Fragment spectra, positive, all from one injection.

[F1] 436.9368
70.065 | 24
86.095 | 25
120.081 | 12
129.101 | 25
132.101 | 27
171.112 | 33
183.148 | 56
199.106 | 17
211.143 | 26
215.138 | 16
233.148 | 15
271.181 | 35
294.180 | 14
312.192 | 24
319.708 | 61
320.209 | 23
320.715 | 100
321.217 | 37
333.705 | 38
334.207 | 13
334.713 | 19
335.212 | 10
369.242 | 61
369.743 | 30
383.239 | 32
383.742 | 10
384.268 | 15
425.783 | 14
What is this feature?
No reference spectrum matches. Formula: undetermined. Fragments with one fitting formula: 86.095 C5H12N+, 70.065 C4H8N+. Possible markers: 86.095 (leucine or isoleucine immonium), 70.065 (proline immonium). RT 3.3 min.

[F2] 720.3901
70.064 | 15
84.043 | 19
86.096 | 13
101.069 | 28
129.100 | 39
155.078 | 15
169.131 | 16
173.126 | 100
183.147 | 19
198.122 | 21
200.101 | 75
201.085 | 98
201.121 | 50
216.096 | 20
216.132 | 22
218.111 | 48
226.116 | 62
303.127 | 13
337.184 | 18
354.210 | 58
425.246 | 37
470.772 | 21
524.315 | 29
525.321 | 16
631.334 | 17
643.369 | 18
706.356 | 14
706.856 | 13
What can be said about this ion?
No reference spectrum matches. Formula: undetermined. Fragments with one fitting formula: 86.096 C5H12N+, 70.064 C4H8N+. RT 3.5 min.

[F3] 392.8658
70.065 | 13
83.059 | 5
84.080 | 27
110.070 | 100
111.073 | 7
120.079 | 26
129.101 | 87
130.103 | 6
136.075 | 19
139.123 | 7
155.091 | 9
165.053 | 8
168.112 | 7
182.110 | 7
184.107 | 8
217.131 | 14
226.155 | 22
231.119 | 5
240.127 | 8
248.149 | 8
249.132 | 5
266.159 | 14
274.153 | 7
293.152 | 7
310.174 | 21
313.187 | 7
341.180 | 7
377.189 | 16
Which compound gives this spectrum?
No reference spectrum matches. Formula: undetermined. Fragments with one fitting formula: 139.123 C8H15N2+, 84.080 C5H10N+, 70.065 C4H8N+. Possible markers: 84.080 (lysine or pipecolate immonium). RT 3.0 min.

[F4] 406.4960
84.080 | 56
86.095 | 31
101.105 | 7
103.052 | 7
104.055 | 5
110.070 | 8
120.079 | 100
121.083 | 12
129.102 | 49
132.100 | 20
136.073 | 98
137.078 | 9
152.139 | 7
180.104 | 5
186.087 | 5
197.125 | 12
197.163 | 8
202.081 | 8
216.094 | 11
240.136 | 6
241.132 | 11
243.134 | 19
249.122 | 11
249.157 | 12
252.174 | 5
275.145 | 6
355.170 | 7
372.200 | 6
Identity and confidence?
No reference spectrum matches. Formula: undetermined. Fragments with one fitting formula: 86.095 C5H12N+, 84.080 C5H10N+. Possible markers: 86.095 (leucine or isoleucine immonium), 84.080 (lysine or pipecolate immonium). RT 3.5 min.

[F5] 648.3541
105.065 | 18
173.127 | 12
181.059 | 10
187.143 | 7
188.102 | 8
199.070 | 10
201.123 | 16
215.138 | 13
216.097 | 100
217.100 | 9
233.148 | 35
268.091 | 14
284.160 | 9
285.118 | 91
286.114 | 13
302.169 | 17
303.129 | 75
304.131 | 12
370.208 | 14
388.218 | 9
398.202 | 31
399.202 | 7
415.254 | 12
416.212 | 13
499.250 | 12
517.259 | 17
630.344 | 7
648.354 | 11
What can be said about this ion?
C27H50N7O11+; most likely C27H49N7O11 as [M+H]+. No structure assigned. RT 3.2 min.
Annotated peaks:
  648.354: C27H50N7O11+ precursor
  630.344: C27H48N7O10+
  399.202: C20H31O8+
  268.091: C11H14N3O5+
  233.148: C10H21N2O4+
  216.097: C8H14N3O4+
  215.138: C10H19N2O3+
  201.123: C9H17N2O3+
  199.070: C8H11N2O4+
  188.102: C7H14N3O3+
  187.143: C9H19N2O2+
  173.127: C8H17N2O2+
  105.065: C3H9N2O2+

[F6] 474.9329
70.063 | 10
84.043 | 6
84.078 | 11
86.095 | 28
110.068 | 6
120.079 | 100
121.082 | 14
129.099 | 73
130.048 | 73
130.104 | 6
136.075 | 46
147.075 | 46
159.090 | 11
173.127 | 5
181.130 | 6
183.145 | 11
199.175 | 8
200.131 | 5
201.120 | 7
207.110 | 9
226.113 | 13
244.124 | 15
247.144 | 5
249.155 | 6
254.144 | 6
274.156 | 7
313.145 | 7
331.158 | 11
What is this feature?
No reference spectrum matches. Formula: undetermined. Fragments with one fitting formula: 147.075 C5H11N2O3+, 86.095 C5H12N+. Possible markers: 86.095 (leucine or isoleucine immonium). RT 3.6 min.

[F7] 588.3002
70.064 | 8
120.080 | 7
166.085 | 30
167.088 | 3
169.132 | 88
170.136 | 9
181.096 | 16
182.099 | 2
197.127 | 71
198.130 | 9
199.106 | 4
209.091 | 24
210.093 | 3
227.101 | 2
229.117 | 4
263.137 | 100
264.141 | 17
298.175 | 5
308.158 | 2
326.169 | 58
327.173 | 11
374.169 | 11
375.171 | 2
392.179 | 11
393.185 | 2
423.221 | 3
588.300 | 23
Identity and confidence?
Likely CC(C)C(NC(=O)C1CCCN1)C(=O)NC(CCC(=O)O)C(=O)N1CCCC1C(=O)NC(Cc1ccccc1)C(=O)O or a close isomer (C29H41N5O8, [M+H]+). Likely class: Polypeptides. RT 3.3 min.
Possible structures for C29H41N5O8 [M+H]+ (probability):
  0.80 CC(C)C(NC(=O)C1CCCN1)C(=O)NC(CCC(=O)O)C(=O)N1CCCC1C(=O)NC(Cc1ccccc1)C(=O)O
  0.20 something else
Annotated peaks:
  588.300: C29H42N5O8+ precursor
  374.169: C19H24N3O5+
  326.169: C15H24N3O5+
  298.175: C14H24N3O4+
  263.137: C14H19N2O3+
  209.091: C10H13N2O3+
  169.132: C9H17N2O+
  166.085: C9H12NO2+
  70.064: C4H8N+

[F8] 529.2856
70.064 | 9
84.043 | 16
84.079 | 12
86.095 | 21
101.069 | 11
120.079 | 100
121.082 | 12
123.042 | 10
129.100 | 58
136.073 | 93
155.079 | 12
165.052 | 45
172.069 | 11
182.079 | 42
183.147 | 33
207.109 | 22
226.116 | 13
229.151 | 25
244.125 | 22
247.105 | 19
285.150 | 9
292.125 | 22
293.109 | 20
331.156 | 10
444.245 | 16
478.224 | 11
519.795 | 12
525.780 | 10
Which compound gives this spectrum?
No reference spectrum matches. Formula: undetermined. Fragments with one fitting formula: 101.069 C4H9N2O+, 86.095 C5H12N+, 84.079 C5H10N+, 70.064 C4H8N+. Possible markers: 86.095 (leucine or isoleucine immonium). RT 3.7 min.

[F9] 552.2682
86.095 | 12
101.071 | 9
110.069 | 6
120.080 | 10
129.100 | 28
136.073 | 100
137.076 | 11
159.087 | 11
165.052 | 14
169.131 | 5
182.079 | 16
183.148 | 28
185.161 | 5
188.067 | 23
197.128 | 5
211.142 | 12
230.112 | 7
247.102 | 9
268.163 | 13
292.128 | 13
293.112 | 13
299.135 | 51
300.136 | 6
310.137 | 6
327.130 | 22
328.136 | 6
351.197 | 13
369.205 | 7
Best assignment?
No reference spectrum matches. Formula: undetermined. Fragments with one fitting formula: 101.071 C4H9N2O+, 86.095 C5H12N+. RT 3.6 min.

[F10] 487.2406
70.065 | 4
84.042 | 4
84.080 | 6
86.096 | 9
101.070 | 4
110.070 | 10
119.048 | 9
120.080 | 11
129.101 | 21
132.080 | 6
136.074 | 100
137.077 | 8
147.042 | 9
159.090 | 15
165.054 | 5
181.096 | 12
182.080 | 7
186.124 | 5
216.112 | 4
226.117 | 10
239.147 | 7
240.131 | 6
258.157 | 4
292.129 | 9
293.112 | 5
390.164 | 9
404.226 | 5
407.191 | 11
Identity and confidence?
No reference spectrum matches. Formula: undetermined. Fragments with one fitting formula: 86.096 C5H12N+, 84.080 C5H10N+. RT 3.0 min.

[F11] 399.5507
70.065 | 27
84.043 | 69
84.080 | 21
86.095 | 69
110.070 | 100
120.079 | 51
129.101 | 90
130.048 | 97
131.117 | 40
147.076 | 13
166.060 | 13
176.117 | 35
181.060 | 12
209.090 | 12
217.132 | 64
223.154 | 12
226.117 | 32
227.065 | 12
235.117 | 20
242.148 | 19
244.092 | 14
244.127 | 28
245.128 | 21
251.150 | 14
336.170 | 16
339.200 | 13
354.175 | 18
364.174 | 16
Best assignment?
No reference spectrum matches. Formula: undetermined. Fragments with one fitting formula: 86.095 C5H12N+, 84.080 C5H10N+, 70.065 C4H8N+. Possible markers: 86.095 (leucine or isoleucine immonium), 84.080 (lysine or pipecolate immonium), 70.065 (proline immonium). RT 3.0 min.

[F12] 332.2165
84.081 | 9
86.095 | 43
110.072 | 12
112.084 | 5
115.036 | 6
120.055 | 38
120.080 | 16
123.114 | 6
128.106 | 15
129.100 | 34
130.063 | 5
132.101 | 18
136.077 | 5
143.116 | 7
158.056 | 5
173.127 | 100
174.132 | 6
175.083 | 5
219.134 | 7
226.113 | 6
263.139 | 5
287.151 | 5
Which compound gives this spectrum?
C15H30N3O5+; most likely C15H29N3O5 as [M+H]+. No structure assigned. A better scan would help confirm this. RT 3.1 min.
Possible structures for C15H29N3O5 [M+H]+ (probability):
  0.09 Ile-Ser-Ile, CCC(C)C(N)C(=O)NC(CO)C(=O)NC(C(=O)O)C(C)CC
  0.05 Leu-Ser-Leu, CC(C)CC(N)C(=O)NC(CO)C(=O)NC(CC(C)C)C(=O)O
  0.04 Ile-Ser-Leu, CCC(C)C(N)C(=O)NC(CO)C(=O)NC(CC(C)C)C(=O)O
  0.03 Leu-Ser-Ile, CCC(C)C(NC(=O)C(CO)NC(=O)C(N)CC(C)C)C(=O)O
  0.79 something else
Annotated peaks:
  219.134: C9H19N2O4+
  173.127: C8H17N2O2+
  158.056: C5H8N3O3+
  136.077: C8H10NO+
  132.101: C6H14NO2+
  128.106: C7H14NO+
  120.055: C6H6N3+
  110.072: C5H8N3+
  86.095: C5H12N+
  84.081: C5H10N+

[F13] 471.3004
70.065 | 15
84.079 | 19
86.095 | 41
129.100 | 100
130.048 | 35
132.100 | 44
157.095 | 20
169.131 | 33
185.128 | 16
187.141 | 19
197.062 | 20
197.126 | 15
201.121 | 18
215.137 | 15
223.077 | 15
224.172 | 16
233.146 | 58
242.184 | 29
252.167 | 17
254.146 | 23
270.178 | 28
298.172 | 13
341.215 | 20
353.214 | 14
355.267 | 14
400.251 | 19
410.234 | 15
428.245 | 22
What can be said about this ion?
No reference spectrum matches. Formula: undetermined. Fragments with one fitting formula: 86.095 C5H12N+, 84.079 C5H10N+, 70.065 C4H8N+. Possible markers: 86.095 (leucine or isoleucine immonium), 84.079 (lysine or pipecolate immonium). RT 3.6 min.

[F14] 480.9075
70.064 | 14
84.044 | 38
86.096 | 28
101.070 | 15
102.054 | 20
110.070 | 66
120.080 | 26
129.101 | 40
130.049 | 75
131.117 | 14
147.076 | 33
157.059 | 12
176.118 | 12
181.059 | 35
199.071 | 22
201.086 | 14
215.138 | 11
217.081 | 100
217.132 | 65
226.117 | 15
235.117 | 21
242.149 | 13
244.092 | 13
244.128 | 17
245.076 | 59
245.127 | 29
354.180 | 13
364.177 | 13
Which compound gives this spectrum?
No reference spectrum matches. Formula: undetermined. Fragments with one fitting formula: 147.076 C5H11N2O3+, 102.054 C4H8NO2+, 101.070 C4H9N2O+, 86.096 C5H12N+, 70.064 C4H8N+. Possible markers: 86.096 (leucine or isoleucine immonium). RT 3.2 min.

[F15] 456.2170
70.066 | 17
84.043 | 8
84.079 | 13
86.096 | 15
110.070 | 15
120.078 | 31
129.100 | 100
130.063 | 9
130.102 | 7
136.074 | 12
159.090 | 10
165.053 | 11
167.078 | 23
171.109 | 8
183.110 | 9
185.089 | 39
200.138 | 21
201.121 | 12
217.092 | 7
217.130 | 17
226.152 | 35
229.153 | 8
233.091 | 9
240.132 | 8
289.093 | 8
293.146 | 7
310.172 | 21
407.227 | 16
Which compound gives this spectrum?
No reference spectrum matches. Formula: undetermined. Fragments with one fitting formula: 86.096 C5H12N+, 70.066 C4H8N+. Possible markers: 70.066 (proline immonium). RT 3.4 min.

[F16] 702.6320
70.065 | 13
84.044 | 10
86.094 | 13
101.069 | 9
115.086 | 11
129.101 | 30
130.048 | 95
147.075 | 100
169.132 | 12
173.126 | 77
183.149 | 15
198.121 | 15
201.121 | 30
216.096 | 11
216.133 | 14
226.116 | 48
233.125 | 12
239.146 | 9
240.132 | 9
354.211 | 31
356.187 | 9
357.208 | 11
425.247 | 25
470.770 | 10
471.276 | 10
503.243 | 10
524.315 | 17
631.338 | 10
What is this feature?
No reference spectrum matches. Formula: undetermined. Fragments with one fitting formula: 115.086 C5H11N2O+, 70.065 C4H8N+. RT 3.4 min.

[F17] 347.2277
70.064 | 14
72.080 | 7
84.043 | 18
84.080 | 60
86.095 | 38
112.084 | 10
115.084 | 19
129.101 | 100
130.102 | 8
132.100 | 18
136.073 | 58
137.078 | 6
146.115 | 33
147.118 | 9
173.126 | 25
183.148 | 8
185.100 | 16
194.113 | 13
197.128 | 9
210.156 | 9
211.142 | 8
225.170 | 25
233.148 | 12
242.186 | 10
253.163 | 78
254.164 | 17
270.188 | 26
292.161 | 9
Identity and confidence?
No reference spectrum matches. Formula: undetermined. Fragments with one fitting formula: 86.095 C5H12N+, 84.080 C5H10N+, 72.080 C4H10N+, 70.064 C4H8N+. Possible markers: 86.095 (leucine or isoleucine immonium), 84.080 (lysine or pipecolate immonium). RT 3.6 min.

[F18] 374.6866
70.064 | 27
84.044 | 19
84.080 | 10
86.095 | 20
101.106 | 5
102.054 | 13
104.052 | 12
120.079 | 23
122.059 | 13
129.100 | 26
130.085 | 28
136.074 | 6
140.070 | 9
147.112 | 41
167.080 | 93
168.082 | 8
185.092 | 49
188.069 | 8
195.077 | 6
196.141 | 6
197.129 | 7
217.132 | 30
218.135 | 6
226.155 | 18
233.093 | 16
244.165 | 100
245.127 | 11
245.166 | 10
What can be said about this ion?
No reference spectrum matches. Formula: undetermined. Fragments with one fitting formula: 147.112 C6H15N2O2+, 102.054 C4H8NO2+, 101.106 C5H13N2+, 86.095 C5H12N+, 84.080 C5H10N+, 84.044 C4H6NO+, 70.064 C4H8N+. Possible markers: 86.095 (leucine or isoleucine immonium), 84.044 (glutamate or glutamine fragment), 70.064 (proline immonium). RT 3.0 min.

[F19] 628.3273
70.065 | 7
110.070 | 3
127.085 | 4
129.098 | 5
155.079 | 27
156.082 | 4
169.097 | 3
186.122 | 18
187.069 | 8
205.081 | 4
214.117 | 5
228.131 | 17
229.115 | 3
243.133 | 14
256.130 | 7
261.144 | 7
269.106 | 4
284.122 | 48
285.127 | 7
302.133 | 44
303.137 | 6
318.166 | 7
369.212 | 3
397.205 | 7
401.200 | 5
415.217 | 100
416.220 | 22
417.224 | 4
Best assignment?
C27H46N7O10+; most likely C27H45N7O10 as [M+H]+. No structure assigned. A better scan would help confirm this. RT 2.9 min.
Annotated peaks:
  415.217: C18H31N4O7+
  302.133: C12H20N3O6+
  284.122: C12H18N3O5+
  228.131: C5H18N5O5+
  186.122: C8H16N3O2+
  155.079: C5H9N5O+•
  70.065: C4H8N+

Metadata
Source: Mus musculus
Instrument: impact
Method: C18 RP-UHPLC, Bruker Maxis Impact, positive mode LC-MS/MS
Keywords: GNPS, Metabolomics, mus musculus
Accession: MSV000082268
